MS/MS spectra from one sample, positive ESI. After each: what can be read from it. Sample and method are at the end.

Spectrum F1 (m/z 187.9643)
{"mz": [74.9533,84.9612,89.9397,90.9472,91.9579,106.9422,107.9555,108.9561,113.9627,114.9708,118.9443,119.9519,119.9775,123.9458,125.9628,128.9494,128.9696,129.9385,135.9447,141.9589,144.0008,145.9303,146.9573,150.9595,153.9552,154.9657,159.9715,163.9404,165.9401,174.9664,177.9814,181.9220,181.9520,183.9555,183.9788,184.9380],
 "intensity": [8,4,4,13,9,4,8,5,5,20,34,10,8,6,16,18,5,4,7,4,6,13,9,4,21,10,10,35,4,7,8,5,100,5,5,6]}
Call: Likely inorganic or metal-containing ion. RT = 899 s

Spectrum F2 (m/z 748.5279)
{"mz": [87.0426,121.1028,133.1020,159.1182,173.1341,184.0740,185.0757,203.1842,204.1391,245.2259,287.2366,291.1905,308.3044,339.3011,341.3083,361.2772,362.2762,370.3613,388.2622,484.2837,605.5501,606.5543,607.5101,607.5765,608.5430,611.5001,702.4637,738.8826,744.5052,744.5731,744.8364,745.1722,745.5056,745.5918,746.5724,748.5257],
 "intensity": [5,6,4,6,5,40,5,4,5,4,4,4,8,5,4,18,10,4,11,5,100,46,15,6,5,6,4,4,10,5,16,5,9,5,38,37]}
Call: Ion formula probably C43H75NO7P+. RT = 764 s.
Assigned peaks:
  748.5257 precursor
  608.5430 C41H70NO2+
  607.5101 C41H67O3+
  605.5501 C39H73O4+
  484.2837 C25H43NO6P+
  388.2622 C20H39NO4P+
  361.2772 C26H35N+•
  287.2366 C20H31O+
  245.2259 C18H29+
  204.1391 C13H18NO+
  184.0740 C5H15NO4P+
  159.1182 C12H15+
  133.1020 C10H13+

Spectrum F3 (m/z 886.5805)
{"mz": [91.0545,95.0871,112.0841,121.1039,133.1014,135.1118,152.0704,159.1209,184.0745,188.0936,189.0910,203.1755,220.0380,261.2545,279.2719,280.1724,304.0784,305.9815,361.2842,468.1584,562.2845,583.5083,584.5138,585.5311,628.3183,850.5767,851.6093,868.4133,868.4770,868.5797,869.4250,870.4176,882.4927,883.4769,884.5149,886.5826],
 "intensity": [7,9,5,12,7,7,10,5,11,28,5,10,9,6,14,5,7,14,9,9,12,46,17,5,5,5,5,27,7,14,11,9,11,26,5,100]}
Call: By mass alone: 133.1014 C10H13+, 91.0545 C7H7+. No confident formula. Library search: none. RT = 763 s

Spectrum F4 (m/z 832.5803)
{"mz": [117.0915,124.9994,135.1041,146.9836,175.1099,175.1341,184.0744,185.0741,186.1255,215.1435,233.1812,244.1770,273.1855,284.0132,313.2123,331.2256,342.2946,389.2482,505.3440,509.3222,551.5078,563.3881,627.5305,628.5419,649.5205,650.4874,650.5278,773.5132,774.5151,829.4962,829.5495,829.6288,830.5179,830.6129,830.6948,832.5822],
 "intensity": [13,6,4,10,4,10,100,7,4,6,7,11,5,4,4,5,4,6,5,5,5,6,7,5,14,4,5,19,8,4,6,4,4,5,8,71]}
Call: Ion formula probably C46H84NNaO8P+. This ion alone may not settle the call. RT = 731 s.
Assigned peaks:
  832.5822 precursor
  773.5132 C43H75NaO8P+ (C3H9N lost)
  563.3881 C33H56O5P+
  509.3222 C23H51NaO8P+
  389.2482 C27H33O2+
  331.2256 C19H32NaO3+
  273.1855 C18H25O2+
  215.1435 C15H19O+
  175.1341 C9H19O3+
  175.1099 C10H16NaO+
  146.9836 C4H4O4P+
  117.0915 C6H13O2+

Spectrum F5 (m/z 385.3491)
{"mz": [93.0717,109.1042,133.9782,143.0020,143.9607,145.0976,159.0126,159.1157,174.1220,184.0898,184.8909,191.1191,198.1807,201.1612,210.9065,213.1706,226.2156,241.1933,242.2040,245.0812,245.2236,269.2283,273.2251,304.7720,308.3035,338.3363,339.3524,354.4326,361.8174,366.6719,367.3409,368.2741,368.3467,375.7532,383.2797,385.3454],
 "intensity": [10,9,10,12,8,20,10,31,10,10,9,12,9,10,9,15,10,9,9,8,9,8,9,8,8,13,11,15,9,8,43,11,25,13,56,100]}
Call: By mass alone: 145.0976 C6H13N2O2+. No confident formula. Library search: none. RT = 690 s

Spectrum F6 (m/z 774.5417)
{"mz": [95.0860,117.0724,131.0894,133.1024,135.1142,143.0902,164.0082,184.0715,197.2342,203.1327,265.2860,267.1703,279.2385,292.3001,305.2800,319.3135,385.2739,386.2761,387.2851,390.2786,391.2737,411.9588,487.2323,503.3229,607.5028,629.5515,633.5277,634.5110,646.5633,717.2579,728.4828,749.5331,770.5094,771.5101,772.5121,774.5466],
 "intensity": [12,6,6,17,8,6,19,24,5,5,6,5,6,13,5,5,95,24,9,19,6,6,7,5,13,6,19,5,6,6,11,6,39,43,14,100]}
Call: Ion formula probably C45H77NO7P+. Likely class: Glycerophospholipids. RT = 814 s.
Assigned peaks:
  774.5466 precursor
  728.4828 C43H69O7P+•
  633.5277 C43H69O3+
  629.5515 C41H73O4+
  292.3001 C20H38N+
  133.1024 C10H13+
  95.0860 C7H11+

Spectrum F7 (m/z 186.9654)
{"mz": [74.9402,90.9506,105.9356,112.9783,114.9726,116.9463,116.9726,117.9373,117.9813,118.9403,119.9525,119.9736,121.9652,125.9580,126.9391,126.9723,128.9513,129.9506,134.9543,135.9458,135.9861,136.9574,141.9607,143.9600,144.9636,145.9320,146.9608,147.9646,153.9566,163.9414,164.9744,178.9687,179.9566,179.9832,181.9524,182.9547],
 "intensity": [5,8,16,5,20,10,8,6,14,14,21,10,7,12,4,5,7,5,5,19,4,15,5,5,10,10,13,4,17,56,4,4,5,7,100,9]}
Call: Likely inorganic or metal-containing ion. RT = 900 s

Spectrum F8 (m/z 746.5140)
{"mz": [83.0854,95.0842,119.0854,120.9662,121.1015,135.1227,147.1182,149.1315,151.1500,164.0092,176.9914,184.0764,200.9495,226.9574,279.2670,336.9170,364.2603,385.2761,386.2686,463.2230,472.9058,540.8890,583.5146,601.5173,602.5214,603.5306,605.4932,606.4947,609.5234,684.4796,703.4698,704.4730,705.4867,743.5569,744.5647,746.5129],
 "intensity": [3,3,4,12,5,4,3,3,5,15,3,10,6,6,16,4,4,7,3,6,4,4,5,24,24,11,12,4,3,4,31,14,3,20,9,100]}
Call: Ion formula probably C41H74NNaO7P+. Likely class: Glycerophospholipids. RT = 877 s.
Assigned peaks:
  746.5129 precursor
  703.4698 C39H69NaO7P+ (C2H5N lost)
  609.5234 C39H70NaO3+
  601.5173 C37H70NaO4+
  463.2230 C23H37NaO6P+
  385.2761 C25H37O3+
  279.2670 C17H36NaO+
  184.0764 C12H10NO+
  164.0092 C2H8NNaO4P+
  147.1182 C11H15+
  121.1015 C9H13+
  119.0854 C9H11+
  83.0854 C6H11+

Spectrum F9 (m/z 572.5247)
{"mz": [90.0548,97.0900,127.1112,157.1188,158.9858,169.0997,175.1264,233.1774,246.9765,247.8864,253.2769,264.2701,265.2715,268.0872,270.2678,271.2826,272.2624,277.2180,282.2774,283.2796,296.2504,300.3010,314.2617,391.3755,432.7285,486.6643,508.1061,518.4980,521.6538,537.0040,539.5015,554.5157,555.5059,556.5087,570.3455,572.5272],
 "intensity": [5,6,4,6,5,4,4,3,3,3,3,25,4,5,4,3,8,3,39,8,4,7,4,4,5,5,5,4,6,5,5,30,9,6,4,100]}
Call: Ion formula probably C34H70NO5+. RT = 694 s

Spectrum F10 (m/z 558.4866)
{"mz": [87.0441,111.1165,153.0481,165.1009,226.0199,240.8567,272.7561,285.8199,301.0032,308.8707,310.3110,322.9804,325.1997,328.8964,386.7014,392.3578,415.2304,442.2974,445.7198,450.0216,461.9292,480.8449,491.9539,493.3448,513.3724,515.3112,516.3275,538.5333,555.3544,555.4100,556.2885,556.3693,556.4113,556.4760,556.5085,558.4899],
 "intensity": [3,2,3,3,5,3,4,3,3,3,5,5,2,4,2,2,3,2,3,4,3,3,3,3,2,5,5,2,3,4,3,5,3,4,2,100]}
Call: Ion formula C34H65NNaO3+; adduct and structure open. This ion alone may not settle the call. RT = 778 s

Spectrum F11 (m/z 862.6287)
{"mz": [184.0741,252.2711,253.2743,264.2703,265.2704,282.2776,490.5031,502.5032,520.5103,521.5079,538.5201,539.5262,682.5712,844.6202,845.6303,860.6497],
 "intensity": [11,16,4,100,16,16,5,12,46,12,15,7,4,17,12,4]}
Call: A weak lead: Hex2Cer 34:1;O2, C46H87NO13, [M+H]+. RT = 710 s.
Assigned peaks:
  844.6202 C46H86NO12+ (H2O lost)
  538.5201 C34H68NO3+
  520.5103 C34H66NO2+
  264.2703 C18H34N+
  184.0741 C9H12O4+•

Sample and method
Source: Mus musculus
MS platform: maXis
Material: fetal intestine
Treatment: saline control
Dataset: CalTech murine model autism study
Tags: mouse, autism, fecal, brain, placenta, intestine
